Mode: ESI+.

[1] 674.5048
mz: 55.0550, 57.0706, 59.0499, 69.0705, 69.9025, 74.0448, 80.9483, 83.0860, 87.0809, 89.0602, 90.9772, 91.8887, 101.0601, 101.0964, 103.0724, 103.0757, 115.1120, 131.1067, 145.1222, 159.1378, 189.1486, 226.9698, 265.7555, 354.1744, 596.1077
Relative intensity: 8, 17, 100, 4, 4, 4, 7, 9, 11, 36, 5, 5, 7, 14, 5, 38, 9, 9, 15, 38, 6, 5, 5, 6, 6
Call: Ion C33H72NO12+, likely [M+NH4]+ of C33H68O12; structure open. Likely class: Organooxygen compounds. Estimated probability 0.88. Retention time: 5.0 min.
Peak formulas, by exact mass: m/z 189.1486 C10H21O3+; m/z 159.1378 C9H19O2+; m/z 145.1222 C8H17O2+; m/z 131.1067 C7H15O2+; m/z 115.1120 C7H15O+; m/z 103.0757 C5H11O2+; m/z 101.0964 C6H13O+; m/z 101.0601 C5H9O2+; m/z 89.0602 C4H9O2+; m/z 87.0809 C5H11O+; m/z 83.0860 C6H11+; m/z 69.0705 C5H9+; m/z 59.0499 C3H7O+; m/z 57.0706 C4H9+; m/z 55.0550 C4H7+

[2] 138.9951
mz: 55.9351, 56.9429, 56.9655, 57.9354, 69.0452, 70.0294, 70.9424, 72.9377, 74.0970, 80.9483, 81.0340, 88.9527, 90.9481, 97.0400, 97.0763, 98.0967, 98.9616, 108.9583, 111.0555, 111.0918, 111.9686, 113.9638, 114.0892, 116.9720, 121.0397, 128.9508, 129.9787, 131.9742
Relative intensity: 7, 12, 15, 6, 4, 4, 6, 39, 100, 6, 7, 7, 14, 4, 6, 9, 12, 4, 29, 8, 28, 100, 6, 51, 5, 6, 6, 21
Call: Reads as inorganic or metal-containing ion. Estimated probability 0.80. Retention time: 5.1 min.

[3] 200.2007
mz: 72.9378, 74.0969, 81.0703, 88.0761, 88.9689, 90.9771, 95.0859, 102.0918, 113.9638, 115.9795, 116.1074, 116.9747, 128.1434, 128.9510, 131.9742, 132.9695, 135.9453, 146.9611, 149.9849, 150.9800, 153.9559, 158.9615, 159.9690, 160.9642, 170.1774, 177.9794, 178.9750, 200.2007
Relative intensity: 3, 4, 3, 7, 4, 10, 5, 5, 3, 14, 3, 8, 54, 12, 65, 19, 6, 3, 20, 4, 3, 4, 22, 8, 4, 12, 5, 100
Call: Composition C12H26NO+; not identified further. This scan alone may not settle the call. Much of the strong signal is not assigned to this ion. Retention time: 5.1 min.

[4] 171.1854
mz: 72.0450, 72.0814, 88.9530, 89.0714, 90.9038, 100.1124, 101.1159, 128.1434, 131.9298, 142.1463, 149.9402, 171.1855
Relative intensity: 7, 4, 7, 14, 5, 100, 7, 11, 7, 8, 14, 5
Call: Ion C10H23N2+, likely [M+H]+ of C10H22N2; structure open. Estimated probability 0.90. Retention time: 5.1 min.
Peak formulas, by exact mass: m/z 171.1855 C10H23N2+ precursor; m/z 128.1434 C8H18N+; m/z 100.1124 C6H14N+

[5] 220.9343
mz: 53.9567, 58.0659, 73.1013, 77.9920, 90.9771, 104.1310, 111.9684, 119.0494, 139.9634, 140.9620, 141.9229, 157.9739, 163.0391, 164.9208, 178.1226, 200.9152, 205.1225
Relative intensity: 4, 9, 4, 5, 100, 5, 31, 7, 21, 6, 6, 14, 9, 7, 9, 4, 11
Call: Reads as inorganic or metal-containing ion. Estimated probability 0.80. Retention time: 5.1 min.

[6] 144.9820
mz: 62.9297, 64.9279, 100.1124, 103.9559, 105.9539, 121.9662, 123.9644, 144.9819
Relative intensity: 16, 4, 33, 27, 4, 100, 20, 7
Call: Reads as inorganic or metal-containing ion. Estimated probability 0.80. Retention time: 5.2 min.

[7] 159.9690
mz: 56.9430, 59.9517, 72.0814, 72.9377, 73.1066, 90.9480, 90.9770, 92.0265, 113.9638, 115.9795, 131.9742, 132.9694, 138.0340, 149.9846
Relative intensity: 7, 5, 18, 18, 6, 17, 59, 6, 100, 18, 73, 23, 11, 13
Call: Reads as inorganic or metal-containing ion. Estimated probability 0.80. Retention time: 5.2 min.

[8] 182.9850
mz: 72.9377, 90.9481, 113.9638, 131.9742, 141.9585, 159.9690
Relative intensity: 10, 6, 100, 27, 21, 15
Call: Reads as inorganic or metal-containing ion. Estimated probability 0.80. Retention time: 5.2 min.

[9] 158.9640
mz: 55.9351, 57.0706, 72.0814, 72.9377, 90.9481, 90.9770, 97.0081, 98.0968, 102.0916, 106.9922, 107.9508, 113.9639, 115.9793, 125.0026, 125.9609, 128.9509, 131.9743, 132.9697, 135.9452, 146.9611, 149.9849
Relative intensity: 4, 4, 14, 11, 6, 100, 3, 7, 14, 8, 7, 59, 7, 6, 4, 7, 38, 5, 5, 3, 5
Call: Reads as inorganic or metal-containing ion. Estimated probability 0.80. Retention time: 5.2 min.

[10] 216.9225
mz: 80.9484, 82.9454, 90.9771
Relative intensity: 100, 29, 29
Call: Likely salt cluster ion: C2O2ClF3Na3+. Estimated probability 0.97. Retention time: 5.2 min.

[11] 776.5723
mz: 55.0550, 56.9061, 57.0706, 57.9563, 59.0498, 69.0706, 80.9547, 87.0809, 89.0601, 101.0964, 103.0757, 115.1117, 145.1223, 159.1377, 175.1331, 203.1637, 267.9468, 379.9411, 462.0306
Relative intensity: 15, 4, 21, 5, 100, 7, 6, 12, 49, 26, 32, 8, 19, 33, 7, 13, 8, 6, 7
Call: Ion C38H82NO14+, likely [M+NH4]+ of C38H78O14; structure open. Estimated probability 0.77. Retention time: 5.2 min.
Peak formulas, by exact mass: m/z 203.1637 C11H23O3+; m/z 175.1331 C9H19O3+; m/z 159.1377 C9H19O2+; m/z 145.1223 C8H17O2+; m/z 115.1117 C7H15O+; m/z 103.0757 C5H11O2+; m/z 101.0964 C6H13O+; m/z 89.0601 C4H9O2+; m/z 87.0809 C5H11O+; m/z 69.0706 C5H9+; m/z 59.0498 C3H7O+; m/z 57.0706 C4H9+; m/z 55.0550 C4H7+

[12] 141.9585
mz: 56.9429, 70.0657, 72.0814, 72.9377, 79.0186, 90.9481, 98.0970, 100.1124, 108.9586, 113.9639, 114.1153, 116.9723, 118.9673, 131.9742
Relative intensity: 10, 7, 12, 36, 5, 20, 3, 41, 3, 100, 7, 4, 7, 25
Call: Reads as inorganic or metal-containing ion. Estimated probability 0.80. Retention time: 5.3 min.

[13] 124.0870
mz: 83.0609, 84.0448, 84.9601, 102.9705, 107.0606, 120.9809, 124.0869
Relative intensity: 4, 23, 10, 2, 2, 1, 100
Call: Best ion formula, uncertain: C6H10N3+. Retention time: 5.3 min.

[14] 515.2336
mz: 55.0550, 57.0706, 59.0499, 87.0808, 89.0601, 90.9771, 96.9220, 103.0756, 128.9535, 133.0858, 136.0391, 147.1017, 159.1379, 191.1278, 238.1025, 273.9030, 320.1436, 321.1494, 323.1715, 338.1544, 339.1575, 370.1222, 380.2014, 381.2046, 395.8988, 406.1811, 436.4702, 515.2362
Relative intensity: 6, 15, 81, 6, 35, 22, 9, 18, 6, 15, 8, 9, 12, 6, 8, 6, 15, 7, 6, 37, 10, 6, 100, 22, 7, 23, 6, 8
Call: Best ion formula, uncertain: C31H32FN2O4+. Estimated probability 0.56. Retention time: 5.3 min.
Peak formulas, by exact mass: m/z 515.2362 C31H32FN2O4+ precursor; m/z 320.1436 C24H18N+; m/z 238.1025 C16H13FN+; m/z 191.1278 C9H19O4+; m/z 159.1379 C9H19O2+; m/z 147.1017 C7H15O3+; m/z 136.0391 C7H6NO2+; m/z 103.0756 C5H11O2+; m/z 87.0808 C5H11O+; m/z 59.0499 C3H7O+; m/z 57.0706 C4H9+; m/z 55.0550 C4H7+

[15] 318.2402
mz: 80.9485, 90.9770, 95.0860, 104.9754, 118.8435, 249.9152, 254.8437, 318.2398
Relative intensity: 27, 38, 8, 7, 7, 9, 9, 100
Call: Composition C18H33NNaO2+; not identified further. This ion alone may not settle the call. Retention time: 5.3 min.

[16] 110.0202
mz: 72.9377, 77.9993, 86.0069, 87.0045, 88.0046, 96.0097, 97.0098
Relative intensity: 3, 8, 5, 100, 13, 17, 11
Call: Likely magnesium adduct ion: MgC2H4N3O+. This scan alone may not settle the call. Estimated probability 0.89. Retention time: 5.3 min.

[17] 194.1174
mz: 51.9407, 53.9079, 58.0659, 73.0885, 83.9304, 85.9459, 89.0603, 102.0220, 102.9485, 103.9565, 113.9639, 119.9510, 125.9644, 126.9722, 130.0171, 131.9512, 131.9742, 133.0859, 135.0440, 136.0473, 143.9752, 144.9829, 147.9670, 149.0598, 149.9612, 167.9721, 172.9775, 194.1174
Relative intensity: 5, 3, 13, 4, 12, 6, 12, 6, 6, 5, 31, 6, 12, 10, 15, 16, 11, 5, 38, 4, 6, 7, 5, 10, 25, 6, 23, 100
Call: Composition C11H16NO2+; not identified further. This scan alone may not settle the call. Retention time: 5.3 min.

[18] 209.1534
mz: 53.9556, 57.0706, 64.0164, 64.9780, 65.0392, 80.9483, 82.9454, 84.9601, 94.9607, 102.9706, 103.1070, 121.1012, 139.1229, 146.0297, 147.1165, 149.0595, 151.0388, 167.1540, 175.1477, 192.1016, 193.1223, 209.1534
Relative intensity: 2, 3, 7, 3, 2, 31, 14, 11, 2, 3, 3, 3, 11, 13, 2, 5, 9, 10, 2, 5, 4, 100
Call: Composition C13H21O2+; not identified further. This scan alone may not settle the call. Retention time: 5.3 min.

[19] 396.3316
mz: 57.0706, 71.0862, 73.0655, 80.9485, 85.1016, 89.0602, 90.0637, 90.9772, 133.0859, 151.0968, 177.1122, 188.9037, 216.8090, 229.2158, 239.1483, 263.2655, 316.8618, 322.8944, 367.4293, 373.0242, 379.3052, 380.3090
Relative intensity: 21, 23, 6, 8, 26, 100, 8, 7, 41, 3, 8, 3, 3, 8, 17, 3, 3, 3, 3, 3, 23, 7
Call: [M+NH4]+ of C20H42O6; a weak lead is 2-[2-[2-[2-(2-decoxyethoxy)ethoxy]ethoxy]ethoxy]ethanol, CCCCCCCCCCOCCOCCOCCOCCOCCO or something close to it. Estimated probability 0.51. Retention time: 5.3 min.
Candidates for C20H42O6 [M+NH4]+, with the chance of each: 2-[2-[2-[2-(2-decoxyethoxy)ethoxy]ethoxy]ethoxy]ethanol, CCCCCCCCCCOCCOCCOCCOCCOCCO 51%; CCCCC(C)CCCCOCCOCCOCCOCCOCCO 6%; CCCCCCC(C)CCOCCOCCOCCOCCOCCO 5%; CC(C)CCCCCCCOCCOCCOCCOCCOCCO 4%; CCCCCC(C)CCCOCCOCCOCCOCCOCCO 4%; none of these 30%
Peak formulas, by exact mass: m/z 379.3052 C20H43O6+; m/z 239.1483 C10H23O6+; m/z 177.1122 C8H17O4+; m/z 133.0859 C6H13O3+; m/z 89.0602 C4H9O2+; m/z 85.1016 C6H13+; m/z 73.0655 C4H9O+; m/z 71.0862 C5H11+; m/z 57.0706 C4H9+

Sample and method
Organism: Homo sapiens
Acquired on: Q Exactive
Study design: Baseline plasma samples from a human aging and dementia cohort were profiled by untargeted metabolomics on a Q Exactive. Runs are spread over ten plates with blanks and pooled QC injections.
Material: blood plasma
Study: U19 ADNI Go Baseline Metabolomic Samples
